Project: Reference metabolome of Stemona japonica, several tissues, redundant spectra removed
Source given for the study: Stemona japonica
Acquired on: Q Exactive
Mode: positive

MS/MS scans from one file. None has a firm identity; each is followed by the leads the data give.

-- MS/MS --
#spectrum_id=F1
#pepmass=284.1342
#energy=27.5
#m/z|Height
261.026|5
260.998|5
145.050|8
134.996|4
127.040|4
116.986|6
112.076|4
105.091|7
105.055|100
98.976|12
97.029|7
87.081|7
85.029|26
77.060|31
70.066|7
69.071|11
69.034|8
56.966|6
Best ion formula, uncertain: C10H22NO8+.
Fragment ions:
- 145.050 = C6H9O4+ loss of C4H13NO4
- 127.040 = C6H7O3+ loss of C4H15NO5
- 105.091 = C5H13O2+ loss of C5H9NO6
- 105.055 = C4H9O3+ loss of C6H13NO5
- 97.029 = C5H5O2+ loss of C5H17NO6
- 87.081 = C5H11O+ loss of C5H11NO7
- 85.029 = C4H5O2+ loss of C6H17NO6
- 77.060 = C3H9O2+
- 69.071 = C5H9+
- 69.034 = C4H5O+

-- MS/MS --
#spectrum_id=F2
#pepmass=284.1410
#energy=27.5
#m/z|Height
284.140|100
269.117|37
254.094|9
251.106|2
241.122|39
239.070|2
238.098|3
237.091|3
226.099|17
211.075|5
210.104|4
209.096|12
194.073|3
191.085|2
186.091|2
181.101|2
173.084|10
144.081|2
Reads as calcium adduct ion (CaC12H24N2O3+).

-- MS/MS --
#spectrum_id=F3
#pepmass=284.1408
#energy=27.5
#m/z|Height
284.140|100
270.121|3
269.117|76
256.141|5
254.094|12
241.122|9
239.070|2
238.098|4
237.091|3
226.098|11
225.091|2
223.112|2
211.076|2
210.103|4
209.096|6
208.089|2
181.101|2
Reads as calcium adduct ion (CaC12H24N2O3+).

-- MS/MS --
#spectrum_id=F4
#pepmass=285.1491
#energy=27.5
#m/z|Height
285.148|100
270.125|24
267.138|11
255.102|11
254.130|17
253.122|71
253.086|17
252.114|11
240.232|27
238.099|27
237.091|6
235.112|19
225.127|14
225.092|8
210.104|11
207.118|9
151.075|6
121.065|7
Ion C18H21O3+, likely [M+H]+ of C18H20O3; structure open.
Fragment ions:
- 285.148 = C18H21O3+ (precursor)
- 270.125 = C17H18O3+•
- 267.138 = C18H19O2+ loss of H2O
- 255.102 = C16H15O3+ loss of C2H6
- 254.130 = C17H18O2+•
- 253.122 = C17H17O2+ loss of CH4O
- 252.114 = C17H16O2+•
- 238.099 = C16H14O2+•
- 237.091 = C16H13O2+ loss of C2H8O
- 235.112 = C17H15O+ loss of CH6O2
- 225.127 = C16H17O+ loss of C2H4O2
- 225.092 = C15H13O2+ loss of C3H8O
- 210.104 = C15H14O+•
- 207.118 = C16H15+ loss of C2H6O3
- 151.075 = C9H11O2+ loss of C9H10O
- 121.065 = C8H9O+ loss of C10H12O2

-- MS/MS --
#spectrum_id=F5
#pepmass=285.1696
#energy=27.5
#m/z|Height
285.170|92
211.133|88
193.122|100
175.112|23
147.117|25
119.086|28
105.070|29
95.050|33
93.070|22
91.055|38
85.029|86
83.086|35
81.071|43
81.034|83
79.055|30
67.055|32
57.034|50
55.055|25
Ion C15H25O5+, likely [M+H]+ of C15H24O5; structure open. Class: Fatty Acyls.
Candidates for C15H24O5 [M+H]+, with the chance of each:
- 11% O=C(CCCCCCCc1ccco1)OCC(O)CO (in silico)
- 10% CCC=CCC1C(=O)CCC1CC(=O)OCC(O)CO
- 79% not listed
Fragment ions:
- 285.170 = C15H25O5+ (precursor)
- 211.133 = C12H19O3+ loss of C3H6O2
- 193.122 = C12H17O2+ loss of C3H8O3
- 175.112 = C12H15O+ loss of C3H10O4
- 147.117 = C11H15+ loss of C4H10O5
- 119.086 = C9H11+ loss of C6H14O5
- 105.070 = C8H9+ loss of C7H16O5
- 95.050 = C6H7O+ loss of C9H18O4
- 93.070 = C7H9+ loss of C8H16O5
- 91.055 = C7H7+ loss of C8H18O5
- 85.029 = C4H5O2+
- 83.086 = C6H11+
- 81.071 = C6H9+
- 81.034 = C5H5O+
- 79.055 = C6H7+
- 67.055 = C5H7+
- 57.034 = C3H5O+
- 55.055 = C4H7+

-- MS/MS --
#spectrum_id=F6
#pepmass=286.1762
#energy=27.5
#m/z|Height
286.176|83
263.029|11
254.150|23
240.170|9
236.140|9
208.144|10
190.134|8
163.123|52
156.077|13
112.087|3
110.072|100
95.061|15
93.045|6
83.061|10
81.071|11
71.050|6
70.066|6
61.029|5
Ion C13H24N3O4+, likely [M+H]+ of C13H23N3O4; structure open. Class: Carboxylic acids and derivatives.
Fragment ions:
- 286.176 = C13H24N3O4+ (precursor)
- 254.150 = C12H20N3O3+ loss of CH4O
- 240.170 = C12H22N3O2+ loss of CH2O2
- 236.140 = C12H18N3O2+ loss of CH6O2
- 208.144 = C11H18N3O+ loss of C2H6O3
- 190.134 = C11H16N3+ loss of C2H8O4
- 163.123 = C10H15N2+ loss of C3H9NO4
- 156.077 = C6H10N3O2+ loss of C7H14O2
- 110.072 = C5H8N3+ loss of C8H16O4
- 95.061 = C5H7N2+ loss of C8H17NO4
- 93.045 = C5H5N2+ loss of C8H19NO4
- 83.061 = C4H7N2+
- 81.071 = C6H9+
- 71.050 = C4H7O+
- 70.066 = C4H8N+
- 61.029 = C2H5O2+

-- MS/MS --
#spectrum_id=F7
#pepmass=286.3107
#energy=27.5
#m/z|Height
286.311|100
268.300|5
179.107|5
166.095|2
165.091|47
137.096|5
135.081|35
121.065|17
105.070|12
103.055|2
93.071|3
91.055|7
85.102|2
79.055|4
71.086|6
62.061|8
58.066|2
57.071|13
Best ion formula, uncertain: C18H40NO+.

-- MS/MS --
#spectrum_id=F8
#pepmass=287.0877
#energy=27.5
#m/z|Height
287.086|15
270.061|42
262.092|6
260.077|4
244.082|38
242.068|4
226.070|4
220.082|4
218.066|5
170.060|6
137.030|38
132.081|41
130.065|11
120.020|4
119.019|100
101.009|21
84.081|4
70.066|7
Mass differences fit NH3 to 270.061, HNCO to 244.082.

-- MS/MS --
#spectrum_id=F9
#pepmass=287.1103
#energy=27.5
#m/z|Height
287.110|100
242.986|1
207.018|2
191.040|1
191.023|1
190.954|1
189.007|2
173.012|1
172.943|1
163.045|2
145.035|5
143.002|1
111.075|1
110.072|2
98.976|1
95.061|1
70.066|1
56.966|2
Low-mass fragments fit 110.072 C5H8N3+, 95.061 C5H7N2+. Often a marker: 110.072 (histidine immonium); isomers are possible.

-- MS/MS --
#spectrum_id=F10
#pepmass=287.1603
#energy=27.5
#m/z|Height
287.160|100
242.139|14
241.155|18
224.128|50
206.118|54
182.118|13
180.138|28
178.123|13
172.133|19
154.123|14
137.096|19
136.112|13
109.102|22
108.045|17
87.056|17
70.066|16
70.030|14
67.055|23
Ion C13H23N2O5+, likely [M+H]+ of C13H22N2O5; structure open. Class: Carboxylic acids and derivatives.
Fragment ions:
- 287.160 = C13H23N2O5+ (precursor)
- 242.139 = C12H20NO4+ loss of CH3NO
- 241.155 = C12H21N2O3+ loss of CH2O2
- 224.128 = C12H18NO3+ loss of CH5NO2
- 206.118 = C12H16NO2+ loss of CH7NO3
- 182.118 = C10H16NO2+ loss of C3H7NO3
- 180.138 = C11H18NO+ loss of C2H5NO4
- 178.123 = C11H16NO+ loss of C2H7NO4
- 172.133 = C9H18NO2+ loss of C4H5NO3
- 154.123 = C9H16NO+ loss of C4H7NO4
- 137.096 = C9H13O+ loss of C4H10N2O4
- 136.112 = C9H14N+ loss of C4H9NO5
- 109.102 = C8H13+ loss of C5H10N2O5
- 108.045 = C6H6NO+ loss of C7H17NO4
- 87.056 = C3H7N2O+
- 70.066 = C4H8N+
- 70.030 = C3H4NO+
- 67.055 = C5H7+

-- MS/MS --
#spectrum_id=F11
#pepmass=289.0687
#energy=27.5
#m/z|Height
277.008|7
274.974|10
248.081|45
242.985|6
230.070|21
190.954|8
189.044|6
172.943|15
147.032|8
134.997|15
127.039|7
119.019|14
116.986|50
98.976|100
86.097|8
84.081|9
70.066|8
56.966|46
Reads as calcium adduct ion (CaC7H18N2O6Na+).

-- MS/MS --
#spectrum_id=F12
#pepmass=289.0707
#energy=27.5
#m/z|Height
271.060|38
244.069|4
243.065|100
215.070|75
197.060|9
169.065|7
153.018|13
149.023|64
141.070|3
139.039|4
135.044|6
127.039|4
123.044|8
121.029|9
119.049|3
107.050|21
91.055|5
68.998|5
Likely Dihydrokaempferol, O=C1c2c(O)cc(O)cc2OC(c2ccc(O)cc2)C1O (C15H12O6, [M+H]+). Class: Flavonoids.
Candidates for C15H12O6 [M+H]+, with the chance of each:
- 73% Dihydrokaempferol, O=C1c2c(O)cc(O)cc2OC(c2ccc(O)cc2)C1O
- 27% not listed
Fragment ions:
- 271.060 = C15H11O5+ loss of H2O
- 243.065 = C14H11O4+ loss of CH2O2
- 215.070 = C13H11O3+ loss of C2H2O3
- 197.060 = C13H9O2+ loss of C2H4O4
- 169.065 = C12H9O+ loss of C3H4O5
- 153.018 = C7H5O4+ loss of C8H8O2
- 149.023 = C8H5O3+ loss of C7H8O3
- 135.044 = C8H7O2+ loss of C7H6O4
- 127.039 = C6H7O3+ loss of C9H6O3
- 123.044 = C7H7O2+ loss of C8H6O4
- 121.029 = C7H5O2+ loss of C8H8O4
- 107.050 = C7H7O+ loss of C8H6O5
- 91.055 = C7H7+ benzyl/tropylium
- 68.998 = C3HO2+

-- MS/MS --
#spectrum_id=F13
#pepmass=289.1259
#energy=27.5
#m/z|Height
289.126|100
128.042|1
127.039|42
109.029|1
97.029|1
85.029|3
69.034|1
Low-mass fragments fit 85.029 C4H5O2+. Formula candidates: C11H22NaO7+ (58% of fragment height).

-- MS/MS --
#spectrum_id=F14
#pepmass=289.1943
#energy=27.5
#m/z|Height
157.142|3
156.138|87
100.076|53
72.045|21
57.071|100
Low-mass fragments fit 156.138 C9H18NO+, 100.076 C5H10NO+.

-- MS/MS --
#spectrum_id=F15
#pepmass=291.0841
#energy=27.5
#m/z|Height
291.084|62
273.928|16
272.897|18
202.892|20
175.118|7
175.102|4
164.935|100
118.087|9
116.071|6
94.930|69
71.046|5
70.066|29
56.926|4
Low-mass fragments fit 118.087 C5H12NO2+, 116.071 C5H10NO2+.
